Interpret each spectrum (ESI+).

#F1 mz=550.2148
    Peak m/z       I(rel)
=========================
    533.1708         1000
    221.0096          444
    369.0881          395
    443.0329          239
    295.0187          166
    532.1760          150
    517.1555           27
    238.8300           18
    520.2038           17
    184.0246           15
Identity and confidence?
Reads as siloxane background ion. A better scan would help confirm this. Estimated probability 0.93. Observed at 274 s.

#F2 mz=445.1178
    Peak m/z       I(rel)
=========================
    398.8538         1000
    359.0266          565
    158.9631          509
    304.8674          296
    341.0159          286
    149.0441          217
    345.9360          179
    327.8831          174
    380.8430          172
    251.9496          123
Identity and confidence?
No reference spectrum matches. No formula scored well. By mass alone: 149.0441 C5H9O5+. Observed at 339 s.

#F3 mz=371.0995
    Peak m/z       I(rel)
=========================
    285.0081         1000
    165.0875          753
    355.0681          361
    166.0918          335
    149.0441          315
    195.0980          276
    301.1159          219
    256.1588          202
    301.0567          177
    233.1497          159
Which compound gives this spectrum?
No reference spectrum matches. No formula scored well. By mass alone: 149.0441 C5H9O5+. Observed at 404 s.

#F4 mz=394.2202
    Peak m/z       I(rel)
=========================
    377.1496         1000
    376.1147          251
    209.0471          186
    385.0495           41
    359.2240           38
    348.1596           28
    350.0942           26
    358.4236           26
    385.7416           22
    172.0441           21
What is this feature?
Tentative composition C21H32NO6+. A better scan would help confirm this. Some main peaks are unassigned, so the spectrum may be mixed. Observed at 450 s.

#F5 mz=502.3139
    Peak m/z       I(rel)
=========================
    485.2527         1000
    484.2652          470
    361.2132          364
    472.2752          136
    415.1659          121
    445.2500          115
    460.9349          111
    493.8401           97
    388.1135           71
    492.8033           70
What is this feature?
Tentative composition C29H44NO6+. A better scan would help confirm this. Some main peaks are unassigned, so the spectrum may be mixed. Observed at 454 s.

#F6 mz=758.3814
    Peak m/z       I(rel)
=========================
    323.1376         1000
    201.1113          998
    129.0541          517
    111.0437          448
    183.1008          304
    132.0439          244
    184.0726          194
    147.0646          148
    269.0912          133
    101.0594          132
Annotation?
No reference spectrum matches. Ranked ion formulas (unconfirmed): C39H56N3O12+ 0.21. By mass alone: 129.0541 C6H9O3+, 111.0437 C6H7O2+, 101.0594 C5H9O2+. Observed at 669 s.

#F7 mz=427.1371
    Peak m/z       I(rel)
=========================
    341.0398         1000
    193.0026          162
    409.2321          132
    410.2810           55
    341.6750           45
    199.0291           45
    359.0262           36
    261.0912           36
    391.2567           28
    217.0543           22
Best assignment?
Tentative composition C23H23O8+. A better scan would help confirm this. Some main peaks are unassigned, so the spectrum may be mixed. Observed at 733 s.

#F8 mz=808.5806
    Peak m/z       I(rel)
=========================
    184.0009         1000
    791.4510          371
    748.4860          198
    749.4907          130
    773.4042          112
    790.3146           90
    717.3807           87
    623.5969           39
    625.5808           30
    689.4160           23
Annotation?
Tentative composition C46H83NO8P+. Observed at 784 s.

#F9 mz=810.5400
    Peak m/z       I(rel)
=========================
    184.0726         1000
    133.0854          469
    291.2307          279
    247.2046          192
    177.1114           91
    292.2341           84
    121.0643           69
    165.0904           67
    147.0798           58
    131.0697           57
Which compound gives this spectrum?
Tentatively the lipid PC 40:9 (C48H78NO8P, [M+H-H2O]+). Estimated probability 0.50. Observed at 830 s.
Peak formulas, by exact mass: m/z 121.0643 C8H9O+; m/z 131.0697 C6H11O3+; m/z 147.0798 C10H11O+; m/z 165.0904 C10H13O2+; m/z 184.0726 C5H15NO4P+; m/z 247.2046 C17H27O+; m/z 291.2307 C19H31O2+

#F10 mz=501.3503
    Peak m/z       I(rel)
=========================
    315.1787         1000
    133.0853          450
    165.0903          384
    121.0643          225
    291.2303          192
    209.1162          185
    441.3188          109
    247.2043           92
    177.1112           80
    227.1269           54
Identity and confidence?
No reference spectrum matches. Ranked ion formulas (unconfirmed): C26H49N2O7+ 0.32. By mass alone: 133.0853 C6H13O3+, 121.0643 C8H9O+. Often a marker: 133.0853 (polyethylene glycol unit); isomers are possible. Observed at 909 s.

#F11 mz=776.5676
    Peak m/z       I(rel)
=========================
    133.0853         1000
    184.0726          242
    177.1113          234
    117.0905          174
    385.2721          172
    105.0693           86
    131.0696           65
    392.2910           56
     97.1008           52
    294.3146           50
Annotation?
Tentatively CCCCCCCCCCCCOCCOCCOCCOCCOCCOCCOCCOCCOCCOCCOCCOCCOCCO or a related isomer (C38H78O14, [M+NH4]+). Likely class: Organooxygen compounds. Estimated probability 0.53. Observed at 942 s.
Candidates for C38H78O14 [M+NH4]+, with the chance of each: 0.53 CCCCCCCCCCCCOCCOCCOCCOCCOCCOCCOCCOCCOCCOCCOCCOCCOCCO; 0.47 something else
Peak formulas, by exact mass: m/z 97.1008 C7H13+; m/z 105.0693 C8H9+; m/z 117.0905 C6H13O2+; m/z 131.0696 C6H11O3+; m/z 133.0853 C6H13O3+; m/z 177.1113 C8H17O4+; m/z 184.0726 C9H12O4+•; m/z 294.3146 C20H40N+; m/z 385.2721 C25H37O3+

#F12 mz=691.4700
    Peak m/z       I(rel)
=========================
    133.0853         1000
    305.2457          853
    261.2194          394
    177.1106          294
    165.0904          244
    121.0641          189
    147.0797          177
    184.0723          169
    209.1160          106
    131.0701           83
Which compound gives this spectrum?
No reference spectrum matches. No formula scored well. By mass alone: 133.0853 C6H13O3+, 131.0701 C6H11O3+, 121.0641 C8H9O+. Often a marker: 133.0853 (polyethylene glycol unit); isomers are possible. Observed at 963 s.

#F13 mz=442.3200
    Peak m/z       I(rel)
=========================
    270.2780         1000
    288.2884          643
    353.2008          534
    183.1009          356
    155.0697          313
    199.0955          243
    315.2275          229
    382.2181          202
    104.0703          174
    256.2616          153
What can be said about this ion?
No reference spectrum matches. No formula scored well. By mass alone: 155.0697 C8H11O3+, 104.0703 C4H10NO2+. Observed at 993 s.

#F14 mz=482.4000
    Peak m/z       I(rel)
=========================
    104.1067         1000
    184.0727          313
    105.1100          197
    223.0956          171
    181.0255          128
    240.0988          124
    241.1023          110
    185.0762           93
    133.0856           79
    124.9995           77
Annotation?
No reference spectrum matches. No formula scored well. By mass alone: 133.0856 C6H13O3+, 104.1067 C5H14NO+. Often a marker: 104.1067 (choline); isomers are possible. Observed at 1147 s.

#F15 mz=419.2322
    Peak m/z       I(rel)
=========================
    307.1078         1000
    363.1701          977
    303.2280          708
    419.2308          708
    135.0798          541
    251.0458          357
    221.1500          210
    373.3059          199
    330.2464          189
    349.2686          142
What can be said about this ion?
Likely formula C24H35O4P ([M+H]+, ion C24H36O4P+). Estimated probability 0.75. Observed at 1198 s.
Peak formulas, by exact mass: m/z 135.0798 C9H11O+; m/z 251.0458 C12H12O4P+; m/z 307.1078 C16H20O4P+; m/z 363.1701 C20H28O4P+ (C4H8 lost); m/z 419.2308 C24H36O4P+ precursor

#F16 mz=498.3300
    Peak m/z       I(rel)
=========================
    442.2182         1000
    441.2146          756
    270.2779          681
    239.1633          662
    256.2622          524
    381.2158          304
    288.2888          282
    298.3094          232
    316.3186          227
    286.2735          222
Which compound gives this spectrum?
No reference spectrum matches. No formula scored well. Observed at 1353 s.

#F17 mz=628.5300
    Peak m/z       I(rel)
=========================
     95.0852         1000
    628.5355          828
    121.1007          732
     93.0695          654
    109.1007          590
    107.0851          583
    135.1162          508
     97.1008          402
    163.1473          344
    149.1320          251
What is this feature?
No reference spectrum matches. Ranked ion formulas (unconfirmed): C37H74NO4S+ 0.38. By mass alone: 163.1473 C12H19+, 149.1320 C11H17+, 135.1162 C10H15+, 121.1007 C9H13+, 109.1007 C8H13+, 107.0851 C8H11+, 97.1008 C7H13+, 95.0852 C7H11+, 93.0695 C7H9+. Observed at 1526 s.

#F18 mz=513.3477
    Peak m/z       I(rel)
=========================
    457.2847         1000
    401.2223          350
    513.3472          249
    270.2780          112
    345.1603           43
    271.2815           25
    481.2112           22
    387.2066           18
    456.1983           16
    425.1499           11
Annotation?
Tentative composition C32H50O3P+. Estimated probability 0.72. Observed at 1889 s.
Candidates for C32H49O3P [M+H]+, with the chance of each: 0.12 CC(C)COp1oc2c(C(C)(C)C)cc(C(C)(C)C)cc2c2cc(C(C)(C)C)cc(C(C)(C)C)c2o1; 0.08 CCCCOp1oc2c(C(C)(C)C)cc(C(C)(C)C)cc2c2cc(C(C)(C)C)cc(C(C)(C)C)c2o1 (in silico); 0.04 CC(C)COp1oc2c(CC(C)C)cc(CC(C)C)cc2c2cc(CC(C)C)cc(CC(C)C)c2o1; 0.76 something else
Peak formulas, by exact mass: m/z 345.1603 C20H26O3P+; m/z 401.2223 C24H34O3P+; m/z 457.2847 C28H42O3P+ (C4H8 lost); m/z 513.3472 C32H50O3P+ precursor

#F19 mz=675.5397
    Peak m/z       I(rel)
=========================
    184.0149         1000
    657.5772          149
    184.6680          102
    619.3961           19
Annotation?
Likely the lipid PE-Cer 35:1;O2 (C37H75N2O6P, [M+H]+). Estimated probability 0.81. Observed at 1978 s.
Peak formulas, by exact mass: m/z 184.0149 C7H7NO3P+

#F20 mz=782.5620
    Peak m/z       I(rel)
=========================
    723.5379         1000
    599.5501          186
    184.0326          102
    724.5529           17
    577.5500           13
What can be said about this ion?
Tentative composition C42H82NNaO8P+. A better scan would help confirm this. Observed at 2583 s.

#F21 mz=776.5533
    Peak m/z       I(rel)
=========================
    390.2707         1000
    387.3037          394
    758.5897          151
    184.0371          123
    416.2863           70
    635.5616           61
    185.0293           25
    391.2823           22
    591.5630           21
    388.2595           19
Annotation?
Tentative composition C45H79NO7P+. A better scan would help confirm this. Observed at 2655 s.

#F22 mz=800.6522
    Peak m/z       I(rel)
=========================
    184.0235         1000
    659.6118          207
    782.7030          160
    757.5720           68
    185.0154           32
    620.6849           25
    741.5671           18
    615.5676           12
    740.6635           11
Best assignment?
Tentative composition C46H91NO7P+. A better scan would help confirm this. Observed at 3229 s.

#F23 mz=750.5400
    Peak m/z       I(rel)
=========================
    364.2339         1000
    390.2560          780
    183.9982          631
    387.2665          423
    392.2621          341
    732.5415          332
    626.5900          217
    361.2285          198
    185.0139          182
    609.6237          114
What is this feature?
Tentative composition C43H77NO7P+. A better scan would help confirm this. Observed at 3277 s.

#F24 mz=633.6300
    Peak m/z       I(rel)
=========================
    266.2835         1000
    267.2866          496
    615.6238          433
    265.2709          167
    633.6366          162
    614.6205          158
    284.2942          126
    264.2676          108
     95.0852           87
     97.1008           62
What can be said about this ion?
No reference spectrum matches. No formula scored well. By mass alone: 97.1008 C7H13+, 95.0852 C7H11+. Observed at 3455 s.

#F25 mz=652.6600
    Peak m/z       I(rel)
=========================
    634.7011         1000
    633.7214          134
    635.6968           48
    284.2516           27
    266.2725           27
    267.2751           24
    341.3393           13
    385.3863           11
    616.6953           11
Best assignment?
The ion is C42H86NO3+. A better scan would help confirm this. Some main peaks are unassigned, so the spectrum may be mixed. Observed at 3551 s.

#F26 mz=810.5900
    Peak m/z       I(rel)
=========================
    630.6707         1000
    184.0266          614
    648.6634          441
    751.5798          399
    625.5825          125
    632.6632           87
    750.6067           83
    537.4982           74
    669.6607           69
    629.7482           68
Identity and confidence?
Tentative composition C44H86NNaO8P+. Observed at 3564 s.

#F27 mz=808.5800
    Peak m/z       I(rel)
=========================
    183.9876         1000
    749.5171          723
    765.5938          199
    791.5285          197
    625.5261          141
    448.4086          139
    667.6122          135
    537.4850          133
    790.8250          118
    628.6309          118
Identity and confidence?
Tentative composition C44H84NNaO8P+. Observed at 3630 s.

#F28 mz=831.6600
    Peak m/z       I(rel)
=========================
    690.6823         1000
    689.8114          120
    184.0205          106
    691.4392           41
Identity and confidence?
Tentative composition C47H93NO8P+. What was isolated is the M+1 isotope of that ion. Observed at 3650 s.

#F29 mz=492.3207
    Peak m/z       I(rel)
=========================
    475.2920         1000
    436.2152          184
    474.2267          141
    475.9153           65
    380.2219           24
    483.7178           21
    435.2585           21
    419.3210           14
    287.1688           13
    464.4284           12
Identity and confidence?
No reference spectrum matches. Ranked ion formulas (unconfirmed): C30H42N3O3+ 0.39. Observed at 4038 s.

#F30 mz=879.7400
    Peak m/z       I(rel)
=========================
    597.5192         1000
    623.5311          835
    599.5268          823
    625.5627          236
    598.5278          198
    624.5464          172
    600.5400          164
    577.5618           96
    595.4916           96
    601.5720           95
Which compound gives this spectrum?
The ion is C55H100NaO6+. A better scan would help confirm this. Observed at 4076 s.

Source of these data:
Organism or sample type: Homo sapiens
MS platform: LTQ Orbitrap Velos
Preparation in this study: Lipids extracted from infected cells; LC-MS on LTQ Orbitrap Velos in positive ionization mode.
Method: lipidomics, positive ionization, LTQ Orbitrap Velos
Treatment: mock infection
Dose: MOI 5
Strain: 2B4
Time: 24 h post-infection
Material: cells
Study: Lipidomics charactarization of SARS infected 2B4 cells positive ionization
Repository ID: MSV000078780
